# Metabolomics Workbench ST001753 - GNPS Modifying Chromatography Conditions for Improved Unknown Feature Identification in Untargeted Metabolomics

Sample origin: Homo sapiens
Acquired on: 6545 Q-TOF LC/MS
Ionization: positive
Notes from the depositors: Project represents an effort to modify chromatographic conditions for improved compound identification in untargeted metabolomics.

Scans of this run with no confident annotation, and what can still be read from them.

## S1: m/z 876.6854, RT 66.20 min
ABUNDANT (30-100%) at m/z 184.0724 [C5H15NO4P+] 876.6821 [C52H95NO7P+ (precursor)].
-> C52H95NO7P+; most likely C52H94NO7P as [M+H]+. No structure assigned. Likely class: Glycerophospholipids. Confidence 0.84.

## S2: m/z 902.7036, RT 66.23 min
ABUNDANT (30-100%) at m/z 184.0726 [C5H15NO4P+] 902.6996 [C54H97NO7P+ (precursor)].
-> Likely the lipid PC O-46:7 (C54H96NO7P, [M+H]+). Confidence 0.82.

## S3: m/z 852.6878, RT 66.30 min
ABUNDANT (30-100%) at m/z 184.0726 [C5H15NO4P+] 852.6838 [C50H95NO7P+ (precursor)].
-> C50H95NO7P+; most likely C50H94NO7P as [M+H]+. No structure assigned. Likely class: Glycerophospholipids. Confidence 0.88.

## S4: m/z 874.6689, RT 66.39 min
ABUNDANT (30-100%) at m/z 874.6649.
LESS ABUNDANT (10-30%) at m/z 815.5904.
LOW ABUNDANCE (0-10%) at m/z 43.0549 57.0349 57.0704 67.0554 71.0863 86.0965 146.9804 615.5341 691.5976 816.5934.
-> Small ions: 86.0965 C5H12N+, 57.0704 C4H9+. Possible markers: 86.0965 (leucine or isoleucine immonium). No confident formula. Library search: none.

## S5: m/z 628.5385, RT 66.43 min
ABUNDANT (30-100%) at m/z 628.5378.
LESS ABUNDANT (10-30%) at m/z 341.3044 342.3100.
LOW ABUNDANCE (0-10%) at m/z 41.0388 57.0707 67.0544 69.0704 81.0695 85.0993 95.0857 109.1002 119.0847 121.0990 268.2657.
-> Small ions: 119.0847 C9H11+, 109.1002 C8H13+, 95.0857 C7H11+, 81.0695 C6H9+, 69.0704 C5H9+, 67.0544 C5H7+, 41.0388 C3H5+. No confident formula. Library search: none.

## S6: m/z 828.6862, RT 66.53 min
ABUNDANT (30-100%) at m/z 184.0723 [C5H15NO4P+] 828.6828 [C48H95NO7P+ (precursor)].
-> C48H95NO7P+; most likely C48H94NO7P as [M+H]+. No structure assigned. Confidence 0.85.

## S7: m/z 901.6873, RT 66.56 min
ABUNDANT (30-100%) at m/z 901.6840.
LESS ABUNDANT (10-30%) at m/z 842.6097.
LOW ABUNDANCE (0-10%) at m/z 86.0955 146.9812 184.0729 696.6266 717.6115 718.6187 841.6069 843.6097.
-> Precursor loses C3H9N to 842.6097. Small ions: 86.0955 C5H12N+. No confident formula. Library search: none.

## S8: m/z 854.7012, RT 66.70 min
ABUNDANT (30-100%) at m/z 184.0724 [C5H15NO4P+] 854.6992 [C50H97NO7P+ (precursor)].
-> C50H97NO7P+; most likely C50H96NO7P as [M+H]+. No structure assigned. Confidence 0.84.

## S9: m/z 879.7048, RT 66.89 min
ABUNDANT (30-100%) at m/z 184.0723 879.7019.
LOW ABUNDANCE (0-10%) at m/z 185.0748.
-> Likely the lipid PC O-44:5 (C52H96NO7P, [M+H]+). The selected precursor is its M+1 isotope peak. Confidence 0.87.

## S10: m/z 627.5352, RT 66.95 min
ABUNDANT (30-100%) at m/z 341.3041 [C21H41O3+] 627.5338 [C41H71O4+ (precursor)].
LOW ABUNDANCE (0-10%) at m/z 57.0704 [C4H9+] 67.0548 [C5H7+] 71.0857 [C5H11+] 79.0545 [C6H7+] 85.1011 [C6H13+] 93.0697 [C7H9+] 95.0853 [C7H11+] 97.1012 [C7H13+] 109.1005 [C8H13+] 133.1014 [C10H13+] 203.1778 269.2258 [C20H29+].
-> Best ion formula, uncertain: C41H71O4+. Confidence 0.56.

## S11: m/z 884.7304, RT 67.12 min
ABUNDANT (30-100%) at m/z 849.6960 [C55H93O6+ loss of H2O + NH3].
LESS ABUNDANT (10-30%) at m/z 259.2044 [C18H27O+] 283.0174 573.4874 [C37H65O4+] 850.7036 [C55H94O6+•].
LOW ABUNDANCE (0-10%) at m/z 545.4572 [C35H61O4+] 569.4542 [C37H61O4+] 571.4747 595.4717 [C39H63O4+] 625.5190 [C41H69O4+].
-> Best ion formula, uncertain: C55H98NO7+.

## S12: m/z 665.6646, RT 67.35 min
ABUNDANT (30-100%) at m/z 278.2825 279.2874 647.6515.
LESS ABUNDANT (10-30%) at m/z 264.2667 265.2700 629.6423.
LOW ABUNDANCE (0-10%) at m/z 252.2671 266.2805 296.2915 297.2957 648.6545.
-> Precursor loses H2O to 647.6515, 2 H2O to 629.6423. No confident formula. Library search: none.

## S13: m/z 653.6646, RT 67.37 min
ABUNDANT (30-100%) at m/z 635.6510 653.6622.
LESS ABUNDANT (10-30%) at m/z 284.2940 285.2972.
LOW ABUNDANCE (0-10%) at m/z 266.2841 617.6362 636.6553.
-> Composition C42H86NO3+; not identified further. The selected precursor is its M+1 isotope peak.

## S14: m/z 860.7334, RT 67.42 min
ABUNDANT (30-100%) at m/z 825.6948 [C53H93O6+ loss of H2O + NH3].
LESS ABUNDANT (10-30%) at m/z 261.2205 [C18H29O+] 545.4543 [C35H61O4+] 547.4694 [C35H63O4+] 597.4865 826.6998.
LOW ABUNDANCE (0-10%) at m/z 243.2090 [C18H27+] 571.4714 [C37H63O4+] 598.4901 807.6810 [C53H91O5+ loss of 2 H2O + NH3].
-> Best ion formula, uncertain: C53H98NO7+.

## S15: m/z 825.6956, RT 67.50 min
ABUNDANT (30-100%) at m/z 825.6956 [C53H93O6+ (precursor)].
LESS ABUNDANT (10-30%) at m/z 597.4871 [C39H65O4+].
LOW ABUNDANCE (0-10%) at m/z 67.0542 [C5H7+] 235.2375 261.2228 523.4531 543.4003 545.4183 [C34H57O5+] 547.4680 571.4695 [C37H63O4+] 598.4841 599.5001 [C39H67O4+] 613.4838 [C39H65O5+] 807.6904.
-> Best ion formula, uncertain: C53H93O6+. Confidence 0.60.
